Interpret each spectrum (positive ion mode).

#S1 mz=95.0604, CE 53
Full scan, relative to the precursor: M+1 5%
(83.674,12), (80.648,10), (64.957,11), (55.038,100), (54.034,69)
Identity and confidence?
Tentative composition C5H7N2+. Some main peaks are unassigned, so the spectrum may be mixed. RT = 6.3 min

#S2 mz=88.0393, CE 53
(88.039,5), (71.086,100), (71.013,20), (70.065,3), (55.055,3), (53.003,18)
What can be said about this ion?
Ion formula C3H6NO2+; adduct and structure open. Some main peaks are unassigned, so the spectrum may be mixed. The spectrum may be mixed. RT = 6.3 min

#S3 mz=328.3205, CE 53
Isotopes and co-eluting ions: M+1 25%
(328.322,78) [precursor], (310.310,100) [C20H40NO+ (H2O lost)], (291.092,11), (283.261,13), (180.124,11), (111.126,9), (92.001,39), (81.070,14) [C6H9+], (72.081,77) [C4H10N+], (70.065,9) [C4H8N+], (67.054,18) [C5H7+], (63.924,10), (57.077,8), (57.070,22) [C4H9+], (56.050,30) [C3H6N+], (55.055,20) [C4H7+]
What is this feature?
Likely formula C20H41NO2 ([M+H]+, ion C20H42NO2+). A better scan would help confirm this. Estimated probability 0.89. RT = 6.4 min.
Candidates for C20H41NO2 [M+H]+, with the chance of each: N-ethyl-N-(2-hydroxyethyl)hexadecanamide, CCCCCCCCCCCCCCCC(=O)N(CC)CCO 0.22; 1-(dimethylamino)ethyl hexadecanoate, CCCCCCCCCCCCCCCC(=O)OC(C)N(C)C 0.12; N-(4-hydroxybutyl)hexadecanamide, CCCCCCCCCCCCCCCC(=O)NCCCCO 0.03; (2-amino-2-methylpropyl) hexadecanoate, CCCCCCCCCCCCCCCC(=O)OCC(C)(C)N 0.03; 2-(dimethylamino)ethyl hexadecanoate, CCCCCCCCCCCCCCCC(=O)OCCN(C)C 0.03; none of these 0.57

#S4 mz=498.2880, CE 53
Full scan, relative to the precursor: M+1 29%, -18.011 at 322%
(498.289,100) [precursor], (480.278,40) [C26H42NO5S+ (H2O lost)], (462.267,19) [C26H40NO4S+ (2 H2O lost)], (185.133,10) [C14H17+], (159.117,13) [C12H15+], (157.101,9) [C12H13+], (147.117,9) [C11H15+], (145.102,11) [C11H13+], (141.071,9) [C11H9+], (133.101,8) [C10H13+], (131.086,11) [C10H11+], (129.070,12) [C10H9+], (128.062,9) [C10H8+•], (126.022,64) [C2H8NO3S+], (119.086,11) [C9H11+], (117.070,10) [C9H9+], (115.054,8) [C9H7+], (108.012,10) [C2H6NO2S+], (107.086,14) [C8H11+], (105.070,35) [C8H9+], (95.086,13) [C7H11+], (95.049,12) [C6H7O+], (93.070,16) [C7H9+], (91.054,43) [C7H7+], (81.070,28) [C6H9+], (79.054,22) [C6H7+], (67.055,25) [C5H7+], (55.055,14) [C4H7+]
Identity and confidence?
[M+H-H2O]+ of C26H45NO7S; probably Taurocholic acid, CC(CCC(=O)NCCS(=O)(=O)O)C1CCC2C3C(O)CC4CC(O)CCC4(C)C3CC(O)C12C or a near isomer. Estimated probability 0.84. RT = 6.4 min.
Candidates for C26H45NO7S [M+H-H2O]+, with the chance of each: Taurocholic acid, CC(CCC(=O)NCCS(=O)(=O)O)C1CCC2C3C(O)CC4CC(O)CCC4(C)C3CC(O)C12C 0.35; CC(CCC(=O)O)C1CCC2C3C(O)CC4CC(NCCS(=O)(=O)O)CCC4(C)C3CC(O)C12C 0.03; none of these 0.62

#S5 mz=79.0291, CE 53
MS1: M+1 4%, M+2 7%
(79.029,14) [precursor], (62.539,8), (61.461,8), (53.003,8), (52.019,100) [C3H2N+ (HCN lost)]
What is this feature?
Likely formula C4H2N2 ([M+H]+, ion C4H3N2+). Estimated probability 0.84. RT = 6.4 min

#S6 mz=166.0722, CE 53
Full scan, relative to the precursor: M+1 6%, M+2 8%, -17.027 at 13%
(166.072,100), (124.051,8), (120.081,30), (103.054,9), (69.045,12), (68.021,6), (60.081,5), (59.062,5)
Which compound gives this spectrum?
Ion formula C6H8N5O+; adduct and structure open. A better scan would help confirm this. RT = 6.4 min

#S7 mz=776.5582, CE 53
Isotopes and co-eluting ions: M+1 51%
(776.560,100) [precursor], (635.542,16) [C43H71O3+], (508.285,8), (392.293,34) [C20H43NO4P+], (385.274,36) [C25H37O3+], (131.086,7) [C10H11+], (129.070,8) [C10H9+], (128.063,7), (119.086,7) [C9H11+], (117.070,11) [C9H9+], (115.055,11) [C9H7+], (107.086,6) [C8H11+], (105.070,25) [C8H9+], (105.045,10), (98.984,8) [H4O4P+], (95.085,11) [C7H11+], (95.049,33) [C6H7O+], (93.070,20) [C7H9+], (92.002,16), (91.054,81) [C7H7+], (81.070,22) [C6H9+], (79.054,56) [C6H7+], (69.070,10) [C5H9+], (69.034,7) [C4H5O+], (67.054,47) [C5H7+], (65.039,14) [C5H5+], (57.034,6) [C3H5O+], (55.055,25) [C4H7+]
Which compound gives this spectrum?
Tentative composition C45H79NO7P+. Estimated probability 0.59. RT = 6.4 min

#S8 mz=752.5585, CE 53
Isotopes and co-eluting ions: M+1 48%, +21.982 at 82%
(752.558,100) [precursor], (611.541,22) [C41H71O3+], (392.293,46) [C20H43NO4P+], (361.275,39) [C23H37O3+], (294.315,7) [C20H40N+], (119.086,13) [C9H11+], (115.055,5) [C9H7+], (107.086,5) [C8H11+], (105.070,18) [C8H9+], (105.045,11), (97.065,6) [C6H9O+], (95.086,16) [C7H11+], (95.049,35) [C6H7O+], (93.070,20) [C7H9+], (91.054,68) [C7H7+], (84.081,5) [C5H10N+], (81.070,31) [C6H9+], (79.054,48) [C6H7+], (69.070,16) [C5H9+], (69.034,7) [C4H5O+], (67.054,57) [C5H7+], (65.039,13) [C5H5+], (57.070,5) [C4H9+], (57.034,15) [C3H5O+], (55.055,28) [C4H7+], (55.018,5) [C3H3O+], (53.039,10) [C4H5+], (53.003,8) [C3HO+]
Best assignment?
Likely formula C43H78NO7P ([M+H]+, ion C43H79NO7P+). Estimated probability 0.95. RT = 6.4 min

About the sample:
Acquired on: Thermo Q Exactive Orbitrap
Run type: pooled QC
Run details: treatment group: Quality Control; chromatography: HILIC; Merck SeQuant ZIC-HILIC (150 x 2.1 mm, 5 µm); material: Duodenum; sample source: Quality Control
Title: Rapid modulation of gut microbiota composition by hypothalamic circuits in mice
